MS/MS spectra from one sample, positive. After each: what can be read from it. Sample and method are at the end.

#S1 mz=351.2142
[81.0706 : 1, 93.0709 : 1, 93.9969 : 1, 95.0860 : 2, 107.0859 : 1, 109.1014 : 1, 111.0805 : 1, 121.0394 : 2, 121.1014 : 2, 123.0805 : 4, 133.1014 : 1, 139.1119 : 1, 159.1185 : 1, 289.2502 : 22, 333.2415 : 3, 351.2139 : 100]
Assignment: Best ion formula, uncertain: C18H32NaO5+. Another ion of the same compound would help confirm this. tR 597 s.

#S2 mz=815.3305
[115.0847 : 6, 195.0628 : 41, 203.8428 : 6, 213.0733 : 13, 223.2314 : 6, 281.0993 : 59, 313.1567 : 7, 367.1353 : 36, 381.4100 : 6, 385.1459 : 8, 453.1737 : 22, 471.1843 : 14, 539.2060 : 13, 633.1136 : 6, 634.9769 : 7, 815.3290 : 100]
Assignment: [M+Na]+ of C36H56O19, probably CC(O)CC(=O)OC(C)CC(=O)OC(C)CC(=O)OC(C)CC(=O)OC(C)CC(=O)OC(C)CC(=O)OC(C)CC(=O)OC(C)CC(=O)OC(C)CC(=O)O. Likely class: Carboxylic acids and derivatives. (p = 0.76). tR 579 s.
Assigned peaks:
- 815.3290 = precursor
- 471.1843 = C20H32NaO11+
- 453.1737 = C20H30NaO10+
- 281.0993 = C12H18NaO6+
- 213.0733 = C8H14NaO5+
- 195.0628 = C8H12NaO4+
Chance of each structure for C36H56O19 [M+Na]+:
- CC(O)CC(=O)OC(C)CC(=O)OC(C)CC(=O)OC(C)CC(=O)OC(C)CC(=O)OC(C)CC(=O)OC(C)CC(=O)OC(C)CC(=O)OC(C)CC(=O)O 76%
- something else 24%

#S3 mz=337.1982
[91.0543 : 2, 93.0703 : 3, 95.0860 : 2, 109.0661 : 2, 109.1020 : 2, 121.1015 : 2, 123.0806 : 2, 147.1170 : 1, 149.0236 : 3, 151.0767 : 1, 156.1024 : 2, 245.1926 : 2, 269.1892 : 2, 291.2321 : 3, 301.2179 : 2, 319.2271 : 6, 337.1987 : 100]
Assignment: Best ion formula, uncertain: C17H30NaO5+. Another ion of the same compound would help confirm this. tR 598 s.

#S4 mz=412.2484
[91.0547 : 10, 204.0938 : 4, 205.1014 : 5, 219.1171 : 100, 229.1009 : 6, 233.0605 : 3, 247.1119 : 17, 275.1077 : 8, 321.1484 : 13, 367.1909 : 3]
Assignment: Likely formula C25H30O4 ([M+NH4]+, ion C25H34NO4+). (p = 0.85). tR 644 s.
Assigned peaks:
- 219.1171 = C17H15+
- 205.1014 = C16H13+
- 91.0547 = C7H7+

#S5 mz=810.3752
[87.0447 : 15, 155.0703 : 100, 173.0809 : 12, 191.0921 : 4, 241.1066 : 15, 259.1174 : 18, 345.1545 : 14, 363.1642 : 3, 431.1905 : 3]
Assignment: [M+NH4]+ of C36H56O19, probably CC(O)CC(=O)OC(C)CC(=O)OC(C)CC(=O)OC(C)CC(=O)OC(C)CC(=O)OC(C)CC(=O)OC(C)CC(=O)OC(C)CC(=O)OC(C)CC(=O)O. Likely class: Carboxylic acids and derivatives. (p = 0.75). tR 579 s.
Assigned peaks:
- 345.1545 = C16H25O8+
- 259.1174 = C12H19O6+
- 241.1066 = C12H17O5+
- 191.0921 = C8H15O5+
- 173.0809 = C8H13O4+
- 155.0703 = C8H11O3+
- 87.0447 = C4H7O2+
Chance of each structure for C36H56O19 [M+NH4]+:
- CC(O)CC(=O)OC(C)CC(=O)OC(C)CC(=O)OC(C)CC(=O)OC(C)CC(=O)OC(C)CC(=O)OC(C)CC(=O)OC(C)CC(=O)OC(C)CC(=O)O 75%
- something else 25%

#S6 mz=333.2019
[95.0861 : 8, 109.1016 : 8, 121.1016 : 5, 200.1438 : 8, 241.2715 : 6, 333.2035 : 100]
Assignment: Likely formula C18H30O4 ([M+Na]+, ion C18H30NaO4+). This scan alone may not settle the call. (p = 0.87). tR 584 s.
Assigned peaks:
- 333.2035 = precursor
- 121.1016 = C9H13+
- 109.1016 = C8H13+
- 95.0861 = C7H11+

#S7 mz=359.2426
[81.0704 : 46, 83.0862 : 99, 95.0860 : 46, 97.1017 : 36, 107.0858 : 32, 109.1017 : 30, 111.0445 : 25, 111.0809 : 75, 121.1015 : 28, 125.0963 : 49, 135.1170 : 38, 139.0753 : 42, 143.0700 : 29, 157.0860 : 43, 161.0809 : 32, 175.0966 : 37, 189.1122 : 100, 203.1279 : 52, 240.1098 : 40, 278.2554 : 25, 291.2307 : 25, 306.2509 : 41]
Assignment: Likely formula C19H34O6 ([M+H]+, ion C19H35O6+). This scan alone may not settle the call. (p = 0.91). tR 610 s.
Assigned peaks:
- 203.1279 = C10H19O4+
- 189.1122 = C9H17O4+
- 175.0966 = C8H15O4+
- 161.0809 = C7H13O4+
- 157.0860 = C8H13O3+
- 143.0700 = C7H11O3+
- 139.0753 = C8H11O2+
- 135.1170 = C10H15+
- 125.0963 = C8H13O+
- 121.1015 = C9H13+
- 111.0809 = C7H11O+
- 111.0445 = C6H7O2+
- 109.1017 = C8H13+
- 107.0858 = C8H11+
- 97.1017 = C7H13+
- 95.0860 = C7H11+
- 83.0862 = C6H11+
- 81.0704 = C6H9+

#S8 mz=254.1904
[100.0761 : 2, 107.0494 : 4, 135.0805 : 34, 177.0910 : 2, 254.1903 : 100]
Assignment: No confident formula. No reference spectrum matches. tR 546 s.

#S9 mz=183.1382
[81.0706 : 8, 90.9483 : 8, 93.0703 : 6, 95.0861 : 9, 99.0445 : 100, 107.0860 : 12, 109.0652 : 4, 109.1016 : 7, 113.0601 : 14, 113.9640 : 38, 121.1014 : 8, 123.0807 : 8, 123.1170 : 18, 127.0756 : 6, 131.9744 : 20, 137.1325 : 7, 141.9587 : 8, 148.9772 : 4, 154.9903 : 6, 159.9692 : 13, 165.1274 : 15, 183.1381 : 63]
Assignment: Likely formula C11H18O2 ([M+H]+, ion C11H19O2+). (p = 0.89). tR 540 s.
Assigned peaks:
- 183.1381 = precursor
- 165.1274 = C11H17O+
- 137.1325 = C10H17+
- 127.0756 = C7H11O2+
- 123.1170 = C9H15+
- 123.0807 = C8H11O+
- 121.1014 = C9H13+
- 113.0601 = C6H9O2+
- 109.1016 = C8H13+
- 107.0860 = C8H11+
- 99.0445 = C5H7O2+
- 95.0861 = C7H11+
- 93.0703 = C7H9+
- 81.0706 = C6H9+

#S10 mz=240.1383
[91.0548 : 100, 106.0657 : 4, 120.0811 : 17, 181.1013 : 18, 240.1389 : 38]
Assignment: Tentatively N,N-dibenzylacetamide, CC(=O)N(Cc1ccccc1)Cc1ccccc1 (C16H17NO, [M+H]+). (p = 0.59). tR 544 s.
Assigned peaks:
- 240.1389 = precursor
- 181.1013 = C14H13+
- 120.0811 = C8H10N+
- 91.0548 = C7H7+
Chance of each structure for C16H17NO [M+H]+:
- N,N-dibenzylacetamide, CC(=O)N(Cc1ccccc1)Cc1ccccc1 59%
- something else 41%

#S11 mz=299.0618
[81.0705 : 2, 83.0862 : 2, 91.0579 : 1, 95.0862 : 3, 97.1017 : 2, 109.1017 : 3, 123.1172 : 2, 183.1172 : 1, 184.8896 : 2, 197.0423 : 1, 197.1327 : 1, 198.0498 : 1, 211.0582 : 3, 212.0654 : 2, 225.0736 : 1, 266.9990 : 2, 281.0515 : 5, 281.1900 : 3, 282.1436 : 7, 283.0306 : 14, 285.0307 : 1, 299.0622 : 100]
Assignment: Losses from the precursor: H2O to 281.0515. Low-mass fragments fit 97.1017 C7H13+, 95.0862 C7H11+, 83.0862 C6H11+, 81.0705 C6H9+. No confident formula. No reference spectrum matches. tR 645 s.

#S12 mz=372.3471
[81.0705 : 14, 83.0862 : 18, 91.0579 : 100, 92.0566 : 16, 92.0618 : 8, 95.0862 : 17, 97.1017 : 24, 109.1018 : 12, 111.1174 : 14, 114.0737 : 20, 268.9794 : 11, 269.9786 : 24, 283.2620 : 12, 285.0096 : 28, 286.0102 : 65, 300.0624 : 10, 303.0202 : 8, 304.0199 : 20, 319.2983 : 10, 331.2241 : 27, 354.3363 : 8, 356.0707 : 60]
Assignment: Likely formula C22H42O3 ([M+NH4]+, ion C22H46NO3+). Much of the strong signal is not assigned to this ion. tR 630 s.

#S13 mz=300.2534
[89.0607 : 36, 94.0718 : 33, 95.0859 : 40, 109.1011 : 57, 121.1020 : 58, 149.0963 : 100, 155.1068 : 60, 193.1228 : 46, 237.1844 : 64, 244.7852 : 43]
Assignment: Best ion formula, uncertain: C17H34NO3+. (p = 0.87). tR 556 s.
Assigned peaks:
- 237.1844 = C15H25O2+
- 155.1068 = C9H15O2+
- 149.0963 = C10H13O+
- 121.1020 = C9H13+
- 109.1011 = C8H13+
- 95.0859 = C7H11+

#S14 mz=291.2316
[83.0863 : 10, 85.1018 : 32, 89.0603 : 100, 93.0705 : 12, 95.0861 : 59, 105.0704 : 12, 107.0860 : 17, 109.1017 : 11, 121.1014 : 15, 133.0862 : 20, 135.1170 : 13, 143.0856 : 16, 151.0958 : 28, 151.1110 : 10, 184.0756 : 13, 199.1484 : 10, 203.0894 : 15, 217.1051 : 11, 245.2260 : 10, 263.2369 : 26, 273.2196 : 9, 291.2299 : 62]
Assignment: Losses from the precursor: CO to 263.2369. Low-mass fragments fit 135.1170 C10H15+, 121.1014 C9H13+, 109.1017 C8H13+, 107.0860 C8H11+, 105.0704 C8H9+, 95.0861 C7H11+, 93.0705 C7H9+, 89.0603 C4H9O2+, 85.1018 C6H13+, 83.0863 C6H11+. Commonly read as 89.0603 (polyethylene glycol unit), though other structures fit. No confident formula. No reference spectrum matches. tR 621 s.

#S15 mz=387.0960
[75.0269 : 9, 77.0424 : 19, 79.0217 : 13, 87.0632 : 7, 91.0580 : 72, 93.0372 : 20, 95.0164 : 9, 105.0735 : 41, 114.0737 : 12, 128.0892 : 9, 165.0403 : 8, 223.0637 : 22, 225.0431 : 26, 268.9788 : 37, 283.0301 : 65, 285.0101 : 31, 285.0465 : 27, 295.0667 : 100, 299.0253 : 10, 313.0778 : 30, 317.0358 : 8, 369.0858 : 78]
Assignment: Losses from the precursor: H2O to 369.0858, C6H10O5 to 225.0431. No confident formula. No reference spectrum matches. tR 587 s.

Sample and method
Source given for the study: environmental samples
MS platform: Q Exactive
This injection: method: acidic mobile phase; material: seawater dissolved organic matter; setting: surface seawater, pier
Data set: 2D-DOM I
